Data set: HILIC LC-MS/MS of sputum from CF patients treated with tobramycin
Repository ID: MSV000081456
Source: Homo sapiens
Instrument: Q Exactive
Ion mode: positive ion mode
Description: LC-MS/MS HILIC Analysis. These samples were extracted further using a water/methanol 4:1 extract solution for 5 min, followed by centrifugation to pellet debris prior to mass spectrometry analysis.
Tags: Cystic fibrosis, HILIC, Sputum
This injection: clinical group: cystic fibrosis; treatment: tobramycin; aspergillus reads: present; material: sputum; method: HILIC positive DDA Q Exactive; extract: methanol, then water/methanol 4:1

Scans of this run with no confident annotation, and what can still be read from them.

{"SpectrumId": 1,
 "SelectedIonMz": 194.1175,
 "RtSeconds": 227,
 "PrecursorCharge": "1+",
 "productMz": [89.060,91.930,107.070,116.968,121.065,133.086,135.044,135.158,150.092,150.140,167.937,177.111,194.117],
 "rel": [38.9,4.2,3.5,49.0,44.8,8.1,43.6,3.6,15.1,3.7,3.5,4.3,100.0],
 "ion": ["","","","","C8H9O+ (loss of C3H7NO)","","C8H7O2+ (loss of C3H9N)","","C9H12NO+ (loss of C2H4O)","","","","precursor"]}
Interpretation: Best ion formula, uncertain: C11H16NO2+. Estimated probability 0.67.

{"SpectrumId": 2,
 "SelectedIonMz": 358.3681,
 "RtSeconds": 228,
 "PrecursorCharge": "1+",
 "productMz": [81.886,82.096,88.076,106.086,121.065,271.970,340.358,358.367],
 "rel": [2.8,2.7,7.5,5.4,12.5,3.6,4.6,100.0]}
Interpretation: Composition C22H48NO2+; not identified further.

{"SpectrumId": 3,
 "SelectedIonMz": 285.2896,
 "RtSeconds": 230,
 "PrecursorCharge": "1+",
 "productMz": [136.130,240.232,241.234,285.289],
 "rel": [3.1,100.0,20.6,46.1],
 "ion": ["","C15H30NO+ (loss of C2H7N)","","precursor"]}
Interpretation: Ion C17H37N2O+, likely [M+H]+ of C17H36N2O; structure open. Estimated probability 0.82.
Candidates for C17H36N2O [M+H]+, with the chance of each: N-[2-(dimethylamino)ethyl]tridecanamide, CCCCCCCCCCCCC(=O)NCCN(C)C 0.35; N-[3-(Dimethylamino)propyl]dodecanamide, CCCCCCCCCCCC(=O)NCCCN(C)C 0.18; N-[3-(ethylamino)propyl]dodecanamide, CCCCCCCCCCCC(=O)NCCCNCC 0.04; other 0.43
